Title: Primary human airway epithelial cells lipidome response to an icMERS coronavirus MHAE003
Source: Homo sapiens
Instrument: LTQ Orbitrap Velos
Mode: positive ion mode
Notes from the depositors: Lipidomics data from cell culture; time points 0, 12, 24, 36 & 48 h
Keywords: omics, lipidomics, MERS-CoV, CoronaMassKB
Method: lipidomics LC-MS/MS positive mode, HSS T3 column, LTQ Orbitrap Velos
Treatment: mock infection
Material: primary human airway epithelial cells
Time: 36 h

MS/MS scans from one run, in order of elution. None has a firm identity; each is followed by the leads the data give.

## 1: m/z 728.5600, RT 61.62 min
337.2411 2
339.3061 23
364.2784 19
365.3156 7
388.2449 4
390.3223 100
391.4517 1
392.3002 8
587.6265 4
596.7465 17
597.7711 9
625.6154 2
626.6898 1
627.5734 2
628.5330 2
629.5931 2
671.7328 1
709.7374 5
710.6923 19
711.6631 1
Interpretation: Tentative composition C41H79NO7P+. This scan alone may not settle the call.

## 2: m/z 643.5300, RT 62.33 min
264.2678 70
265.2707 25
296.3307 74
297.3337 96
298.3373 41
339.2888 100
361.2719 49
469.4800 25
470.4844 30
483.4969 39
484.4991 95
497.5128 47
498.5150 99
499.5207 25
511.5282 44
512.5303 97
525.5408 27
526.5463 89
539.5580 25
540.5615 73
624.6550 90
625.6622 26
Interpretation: Tentative composition C39H72NaO5+. This scan alone may not settle the call.

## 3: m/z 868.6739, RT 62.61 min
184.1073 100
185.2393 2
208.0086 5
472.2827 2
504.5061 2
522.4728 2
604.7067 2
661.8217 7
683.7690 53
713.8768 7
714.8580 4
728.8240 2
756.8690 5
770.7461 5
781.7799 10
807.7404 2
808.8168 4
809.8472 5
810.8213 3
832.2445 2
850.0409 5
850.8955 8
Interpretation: Tentative composition C50H95NO8P+. This scan alone may not settle the call.

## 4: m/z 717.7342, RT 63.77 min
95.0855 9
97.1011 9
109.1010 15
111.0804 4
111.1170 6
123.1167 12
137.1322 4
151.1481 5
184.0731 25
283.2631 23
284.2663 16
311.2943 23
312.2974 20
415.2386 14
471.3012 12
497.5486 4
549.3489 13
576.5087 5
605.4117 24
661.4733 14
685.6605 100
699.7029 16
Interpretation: By mass alone: 123.1167 C9H15+, 111.1170 C8H15+, 109.1010 C8H13+, 97.1011 C7H13+, 95.0855 C7H11+. Formula: undetermined. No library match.

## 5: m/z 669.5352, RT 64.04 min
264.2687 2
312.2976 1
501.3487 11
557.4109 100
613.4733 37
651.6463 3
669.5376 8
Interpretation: Losses from the precursor: C4H8 to 613.4733. Formula candidates: C45H69N2O2+ (88% of fragment height). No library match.

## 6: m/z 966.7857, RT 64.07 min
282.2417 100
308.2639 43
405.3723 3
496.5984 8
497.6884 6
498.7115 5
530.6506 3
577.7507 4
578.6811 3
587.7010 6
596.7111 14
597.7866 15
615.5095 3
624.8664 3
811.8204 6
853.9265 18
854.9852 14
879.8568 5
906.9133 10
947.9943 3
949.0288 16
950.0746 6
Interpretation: Tentative composition C57H109NO8P+.

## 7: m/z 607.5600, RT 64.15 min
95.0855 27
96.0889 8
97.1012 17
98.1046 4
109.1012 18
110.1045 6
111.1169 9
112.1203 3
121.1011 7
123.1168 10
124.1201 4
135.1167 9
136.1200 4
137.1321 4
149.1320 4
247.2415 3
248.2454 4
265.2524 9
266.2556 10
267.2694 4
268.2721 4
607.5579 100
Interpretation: By mass alone: 149.1320 C11H17+, 135.1167 C10H15+, 123.1168 C9H15+, 121.1011 C9H13+, 111.1169 C8H15+, 109.1012 C8H13+, 97.1012 C7H13+, 95.0855 C7H11+. Formula: undetermined. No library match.

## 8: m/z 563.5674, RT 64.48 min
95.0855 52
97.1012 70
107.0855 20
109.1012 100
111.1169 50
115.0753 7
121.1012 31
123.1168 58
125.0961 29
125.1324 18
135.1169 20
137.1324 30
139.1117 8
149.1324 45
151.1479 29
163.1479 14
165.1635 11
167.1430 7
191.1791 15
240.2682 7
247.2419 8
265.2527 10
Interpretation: By mass alone: 149.1324 C11H17+, 137.1324 C10H17+, 123.1168 C9H15+, 121.1012 C9H13+, 111.1169 C8H15+, 109.1012 C8H13+, 97.1012 C7H13+, 95.0855 C7H11+. Formula: undetermined. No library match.

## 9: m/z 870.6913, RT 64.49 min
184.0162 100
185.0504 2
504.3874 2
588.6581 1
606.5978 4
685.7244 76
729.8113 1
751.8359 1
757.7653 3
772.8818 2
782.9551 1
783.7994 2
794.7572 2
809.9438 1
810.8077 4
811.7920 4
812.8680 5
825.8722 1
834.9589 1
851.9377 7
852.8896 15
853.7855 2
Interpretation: Probably PC 42:2, C50H96NO8P, as [M+H]+. This scan alone may not settle the call.

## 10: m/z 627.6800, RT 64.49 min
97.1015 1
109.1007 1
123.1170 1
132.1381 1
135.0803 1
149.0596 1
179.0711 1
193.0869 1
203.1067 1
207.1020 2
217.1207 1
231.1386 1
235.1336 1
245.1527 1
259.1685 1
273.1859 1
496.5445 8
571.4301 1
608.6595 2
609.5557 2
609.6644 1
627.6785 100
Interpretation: By mass alone: 132.1381 C7H18NO+, 123.1170 C9H15+, 109.1007 C8H13+, 97.1015 C7H13+. Formula: undetermined. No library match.

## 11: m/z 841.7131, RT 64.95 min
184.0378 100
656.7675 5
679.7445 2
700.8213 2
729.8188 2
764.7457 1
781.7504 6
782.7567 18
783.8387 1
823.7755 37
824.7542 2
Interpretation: Tentative composition C50H97O9+. This ion alone may not settle the call.

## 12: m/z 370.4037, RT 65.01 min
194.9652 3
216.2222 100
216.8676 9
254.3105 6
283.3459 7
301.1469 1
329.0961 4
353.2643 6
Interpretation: Tentative composition C24H52NO+.

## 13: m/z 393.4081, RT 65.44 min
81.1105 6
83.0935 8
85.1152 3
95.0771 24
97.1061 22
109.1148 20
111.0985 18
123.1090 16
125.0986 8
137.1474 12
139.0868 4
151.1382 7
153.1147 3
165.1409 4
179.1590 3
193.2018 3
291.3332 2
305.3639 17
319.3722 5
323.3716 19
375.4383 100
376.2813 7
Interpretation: Ion formula C27H53O+; adduct and structure open. This scan alone may not settle the call. Some main peaks are unassigned, so the spectrum may be mixed.

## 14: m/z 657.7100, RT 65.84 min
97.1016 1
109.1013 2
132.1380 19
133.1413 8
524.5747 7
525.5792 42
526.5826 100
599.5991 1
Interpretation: Likely inorganic or metal-containing ion.

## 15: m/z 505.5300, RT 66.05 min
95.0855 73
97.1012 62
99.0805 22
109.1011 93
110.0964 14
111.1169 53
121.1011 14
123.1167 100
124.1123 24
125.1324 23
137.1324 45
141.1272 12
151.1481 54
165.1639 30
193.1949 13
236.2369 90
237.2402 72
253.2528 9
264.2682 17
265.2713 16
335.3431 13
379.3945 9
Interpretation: Main product ions: 123.1167 C9H15+, 109.1011 C8H13+. Likely formula C35H68O ([M+H]+, ion C35H69O+).
Chance of each structure for C35H68O [M+H]+: 7% pentatriacont-26-en-2-one, CCCCCCCCC=CCCCCCCCCCCCCCCCCCCCCCCCC(C)=O | 6% pentatriacont-9-en-18-one, CCCCCCCCC=CCCCCCCCC(=O)CCCCCCCCCCCCCCCCC | 87% not listed
